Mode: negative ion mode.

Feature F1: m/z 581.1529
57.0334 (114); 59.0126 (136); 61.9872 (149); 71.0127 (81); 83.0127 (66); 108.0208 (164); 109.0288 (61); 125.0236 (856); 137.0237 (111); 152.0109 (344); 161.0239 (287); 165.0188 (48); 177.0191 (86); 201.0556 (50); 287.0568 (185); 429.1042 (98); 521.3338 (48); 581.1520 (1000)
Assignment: Fragments: 161.0239 C9H5O3-, 125.0236 C6H5O3-. Tentative composition C26H29O15-. Collision energy 27.5.

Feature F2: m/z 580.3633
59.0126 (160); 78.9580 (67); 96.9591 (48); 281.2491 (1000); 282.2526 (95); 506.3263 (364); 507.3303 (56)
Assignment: Main product ions: 506.3263 C25H49NO7P-, 281.2491 C18H33O2-. Tentatively the lipid LPC 18:1 (C26H52NO7P, [M+CH3COO]-). Collision energy 27.5.

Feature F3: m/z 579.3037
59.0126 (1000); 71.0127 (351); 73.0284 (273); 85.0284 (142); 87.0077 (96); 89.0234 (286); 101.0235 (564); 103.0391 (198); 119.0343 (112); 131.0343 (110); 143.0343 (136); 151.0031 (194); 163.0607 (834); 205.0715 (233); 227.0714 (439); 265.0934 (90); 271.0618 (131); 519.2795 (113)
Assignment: Candidate ion formulas, none certain: C28H43N4O9- (score 0.11, explains 93%). Collision energy 27.5.

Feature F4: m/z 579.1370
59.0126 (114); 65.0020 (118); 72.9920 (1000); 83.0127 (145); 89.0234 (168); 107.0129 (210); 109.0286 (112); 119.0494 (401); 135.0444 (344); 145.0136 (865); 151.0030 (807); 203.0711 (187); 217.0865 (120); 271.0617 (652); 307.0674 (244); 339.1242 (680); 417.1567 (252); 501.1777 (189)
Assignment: Fragment formulas: 339.1242 C20H19O5-, 145.0136 C5H5O5-. Tentative composition C26H27O15-. Collision energy 27.5.

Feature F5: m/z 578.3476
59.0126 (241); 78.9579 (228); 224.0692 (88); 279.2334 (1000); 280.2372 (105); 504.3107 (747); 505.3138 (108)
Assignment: Assigned ions: 504.3107 C25H47NO7P-, 279.2334 C18H31O2-, 224.0692 C7H15NO5P-. Tentatively the lipid LPC 18:2 (C26H50NO7P, [M+CH3COO]-). Collision energy 27.5.

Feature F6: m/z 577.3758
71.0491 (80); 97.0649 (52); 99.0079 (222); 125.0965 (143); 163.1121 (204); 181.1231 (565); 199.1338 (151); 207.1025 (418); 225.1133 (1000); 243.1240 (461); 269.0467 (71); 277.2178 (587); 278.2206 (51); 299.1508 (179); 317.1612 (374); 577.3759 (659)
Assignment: Main product ions: 277.2178 C18H29O2-, 243.1240 C12H19O5-, 225.1133 C12H17O4-, 181.1231 C11H17O2-. Likely formula C33H54O8 ([M-H]-, ion C33H53O8-). Likely class: Fatty Acyls. Collision energy 27.5.

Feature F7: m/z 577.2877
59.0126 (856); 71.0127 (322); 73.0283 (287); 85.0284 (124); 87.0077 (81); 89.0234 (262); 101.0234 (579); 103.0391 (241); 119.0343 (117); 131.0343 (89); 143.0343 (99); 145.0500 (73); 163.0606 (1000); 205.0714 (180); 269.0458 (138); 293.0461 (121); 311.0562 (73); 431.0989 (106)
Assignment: Candidate ion formulas, none certain: C28H41N4O9- (score 0.09, explains 90%). Collision energy 27.5.

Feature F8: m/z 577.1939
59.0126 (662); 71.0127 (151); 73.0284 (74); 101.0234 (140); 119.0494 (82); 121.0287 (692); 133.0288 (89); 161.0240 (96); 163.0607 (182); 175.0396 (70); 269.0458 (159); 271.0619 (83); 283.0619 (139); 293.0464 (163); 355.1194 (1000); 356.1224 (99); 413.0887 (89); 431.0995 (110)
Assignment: Candidate ion formulas, none certain: C29H29N4O9- (score 0.11, explains 95%). Collision energy 27.5.

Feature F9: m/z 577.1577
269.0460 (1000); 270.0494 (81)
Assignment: [M-H]- of C27H30O14; a weak lead is Rhoifolin, CC1OC(OC2C(Oc3cc(O)c4c(=O)cc(-c5ccc(O)cc5)oc4c3)OC(CO)C(O)C2O)C(O)C(O)C1O or something close to it. Likely class: Flavonoids. Collision energy 27.5.
Ranked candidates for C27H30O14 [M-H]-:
- 58% Rhoifolin, CC1OC(OC2C(Oc3cc(O)c4c(=O)cc(-c5ccc(O)cc5)oc4c3)OC(CO)C(O)C2O)C(O)C(O)C1O
- 8% Isorhoifolin, CC1OC(OCC2OC(Oc3cc(O)c4c(=O)cc(-c5ccc(O)cc5)oc4c3)C(O)C(O)C2O)C(O)C(O)C1O
- 6% Apigenin 5-O-neohesperidoside, CC1OC(OC2C(Oc3cc(O)cc4oc(-c5ccc(O)cc5)cc(=O)c34)OC(CO)C(O)C2O)C(O)C(O)C1O
- 3% CC1OC(Oc2cc(O)c3c(=O)cc(-c4ccc(O)cc4)oc3c2)C(OC2OC(CO)C(O)C(O)C2O)C(O)C1O
- 25% not listed

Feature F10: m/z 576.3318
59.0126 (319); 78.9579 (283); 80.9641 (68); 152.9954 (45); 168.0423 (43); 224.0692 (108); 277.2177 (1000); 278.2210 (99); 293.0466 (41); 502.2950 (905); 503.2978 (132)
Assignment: Fragments: 502.2950 C25H45NO7P-, 277.2177 C18H29O2-, 224.0692 C7H15NO5P-, 152.9954 C3H6O5P-. Likely formula C26H48NO7P ([M+CH3COO]-, ion C28H51NO9P-). Likely class: Glycerophospholipids. Collision energy 27.5.

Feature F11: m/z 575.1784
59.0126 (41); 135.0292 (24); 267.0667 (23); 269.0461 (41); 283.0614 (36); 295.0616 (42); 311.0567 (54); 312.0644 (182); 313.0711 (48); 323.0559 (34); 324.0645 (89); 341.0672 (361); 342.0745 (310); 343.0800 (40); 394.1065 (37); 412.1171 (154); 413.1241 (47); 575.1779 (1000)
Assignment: Candidate ion formulas, none certain: C29H27N4O9- (score 0.09, explains 100%). Collision energy 27.5.

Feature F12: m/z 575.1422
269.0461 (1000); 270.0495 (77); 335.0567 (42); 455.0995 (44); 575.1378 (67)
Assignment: Candidate ion formulas, none certain: C28H23N4O10- (score 0.10, explains 100%). Collision energy 27.5.

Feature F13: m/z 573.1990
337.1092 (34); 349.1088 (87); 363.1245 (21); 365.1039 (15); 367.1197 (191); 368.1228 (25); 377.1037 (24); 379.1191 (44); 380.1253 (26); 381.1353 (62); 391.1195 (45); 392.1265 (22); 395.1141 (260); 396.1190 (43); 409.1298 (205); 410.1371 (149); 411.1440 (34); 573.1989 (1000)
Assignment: Candidate ion formulas, none certain: C30H29N4O8- (score 0.38, explains 100%). Collision energy 27.5.

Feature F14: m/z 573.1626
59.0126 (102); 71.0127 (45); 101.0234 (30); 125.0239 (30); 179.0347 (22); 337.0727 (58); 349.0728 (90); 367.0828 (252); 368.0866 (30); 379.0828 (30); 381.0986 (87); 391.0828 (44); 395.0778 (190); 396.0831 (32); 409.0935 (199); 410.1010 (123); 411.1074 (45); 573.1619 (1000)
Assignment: Candidate ion formulas, none certain: C29H25N4O9- (score 0.09, explains 94%). Collision energy 27.5.

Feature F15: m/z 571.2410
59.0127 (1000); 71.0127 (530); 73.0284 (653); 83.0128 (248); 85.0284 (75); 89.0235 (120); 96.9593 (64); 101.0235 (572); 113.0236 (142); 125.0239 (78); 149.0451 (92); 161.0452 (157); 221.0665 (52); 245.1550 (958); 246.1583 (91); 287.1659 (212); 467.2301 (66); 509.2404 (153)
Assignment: Candidate ion formulas, none certain: C28H35N4O9- (score 0.10, explains 97%). Collision energy 27.5.

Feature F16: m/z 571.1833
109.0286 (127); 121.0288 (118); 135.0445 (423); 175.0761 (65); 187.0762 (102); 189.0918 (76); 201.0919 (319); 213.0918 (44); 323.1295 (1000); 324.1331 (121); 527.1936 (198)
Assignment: Losses from the precursor: CO2 to 527.1936. Candidate ion formulas, none certain: C30H27N4O8- (score 0.11, explains 92%). Collision energy 27.5.

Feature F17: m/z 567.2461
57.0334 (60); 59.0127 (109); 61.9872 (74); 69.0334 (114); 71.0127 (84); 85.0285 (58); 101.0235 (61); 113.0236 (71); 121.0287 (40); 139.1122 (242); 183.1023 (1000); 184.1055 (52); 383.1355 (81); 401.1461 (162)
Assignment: Candidate ion formulas, none certain: C29H35N4O8- (score 0.09, explains 91%). Collision energy 27.5.

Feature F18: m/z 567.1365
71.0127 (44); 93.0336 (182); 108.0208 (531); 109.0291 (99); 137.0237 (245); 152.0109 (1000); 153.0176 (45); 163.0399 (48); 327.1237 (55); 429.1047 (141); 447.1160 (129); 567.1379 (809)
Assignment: Assigned ions: 447.1160 C18H23O13-, 429.1047 C18H21O12-, 137.0237 C7H5O3-, 109.0291 C6H5O2-. [M-H]- of C25H28O15; a weak lead is O=C(OCC1(O)COC(OC2C(Oc3ccc(O)c(C(=O)O)c3)OC(CO)C(O)C2O)C1O)c1ccc(O)cc1 or something close to it. Collision energy 27.5.
Ranked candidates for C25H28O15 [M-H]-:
- 52% O=C(OCC1(O)COC(OC2C(Oc3ccc(O)c(C(=O)O)c3)OC(CO)C(O)C2O)C1O)c1ccc(O)cc1
- 48% not listed

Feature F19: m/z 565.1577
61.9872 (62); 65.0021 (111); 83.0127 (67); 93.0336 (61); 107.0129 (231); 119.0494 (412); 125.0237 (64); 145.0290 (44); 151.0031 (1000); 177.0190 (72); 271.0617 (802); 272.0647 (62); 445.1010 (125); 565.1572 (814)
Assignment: Candidate ion formulas, none certain: C27H25N4O10- (score 0.09, explains 86%). Collision energy 27.5.

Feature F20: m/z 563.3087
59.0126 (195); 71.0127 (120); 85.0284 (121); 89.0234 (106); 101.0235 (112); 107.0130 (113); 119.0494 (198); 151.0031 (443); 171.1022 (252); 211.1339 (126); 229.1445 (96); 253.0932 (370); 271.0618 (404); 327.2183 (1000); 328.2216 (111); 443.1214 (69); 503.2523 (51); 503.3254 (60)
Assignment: Assigned ions: 327.2183 C18H31O5-, 271.0618 C15H11O5-, 253.0932 C9H17O8-, 211.1339 C12H19O3-, 171.1022 C9H15O3-, 119.0494 C8H7O-. Tentatively the lipid MGMG 18:2;O3 (C27H48O12, [M-H]-). Collision energy 27.5.

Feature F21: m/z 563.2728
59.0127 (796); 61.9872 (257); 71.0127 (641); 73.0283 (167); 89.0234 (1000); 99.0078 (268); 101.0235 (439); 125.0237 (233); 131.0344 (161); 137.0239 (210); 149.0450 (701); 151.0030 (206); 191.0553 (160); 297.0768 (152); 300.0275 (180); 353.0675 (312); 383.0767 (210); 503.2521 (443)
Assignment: Losses from the precursor: C2H4O2 to 503.2521. Collision energy 27.5.

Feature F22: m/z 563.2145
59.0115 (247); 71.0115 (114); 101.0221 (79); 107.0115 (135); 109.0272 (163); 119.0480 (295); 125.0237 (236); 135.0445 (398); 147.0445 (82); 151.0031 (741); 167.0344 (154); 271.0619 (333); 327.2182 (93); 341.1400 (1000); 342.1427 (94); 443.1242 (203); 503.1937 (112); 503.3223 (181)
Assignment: Losses from the precursor: C2H4O2 to 503.1937. Assigned ions: 341.1400 C20H21O5-, 271.0619 C15H11O5-, 135.0445 C8H7O2-. Tentative composition C28H35O12-. Collision energy 27.5.

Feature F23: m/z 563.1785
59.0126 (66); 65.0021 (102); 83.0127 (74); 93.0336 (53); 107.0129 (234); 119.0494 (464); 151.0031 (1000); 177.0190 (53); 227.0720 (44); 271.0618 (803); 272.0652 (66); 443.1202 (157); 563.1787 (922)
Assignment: Assigned ions: 443.1202 C19H23O12-, 271.0618 C15H11O5-, 177.0190 C9H5O4-, 119.0494 C8H7O-. Likely formula C27H32O13 ([M-H]-, ion C27H31O13-). Likely class: Flavonoids. Collision energy 27.5.
Ranked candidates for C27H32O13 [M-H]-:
- 15% CC1OC(OC2C(Oc3cc(O)c4c(c3)OC(c3ccc(O)cc3)CC4=O)OC(C)C(O)C2O)C(O)C(O)C1O
- 5% CC1OC(OC2C(C)OC(Oc3cc(O)c4c(c3)OC(c3ccc(O)cc3)CC4=O)C(O)C2O)C(O)C(O)C1O
- 80% not listed

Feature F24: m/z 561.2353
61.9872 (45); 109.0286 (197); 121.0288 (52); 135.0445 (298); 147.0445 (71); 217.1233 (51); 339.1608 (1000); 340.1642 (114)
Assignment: Candidate ion formulas, none certain: C30H33N4O7- (score 0.14, explains 88%). Collision energy 27.5.

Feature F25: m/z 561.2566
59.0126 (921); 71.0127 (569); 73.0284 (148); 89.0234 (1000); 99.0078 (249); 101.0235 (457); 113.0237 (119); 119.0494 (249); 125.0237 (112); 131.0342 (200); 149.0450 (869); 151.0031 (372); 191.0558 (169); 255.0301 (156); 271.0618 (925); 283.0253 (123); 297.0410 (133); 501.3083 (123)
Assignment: Candidate ion formulas, none certain: C27H37N4O9- (score 0.10, explains 94%). Collision energy 27.5.

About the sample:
Organism listed for the study: Ormosia hosiei
Instrument: Q Exactive
Study: Reference metabolome of Ormosia hosiei, several tissues, redundant spectra removed
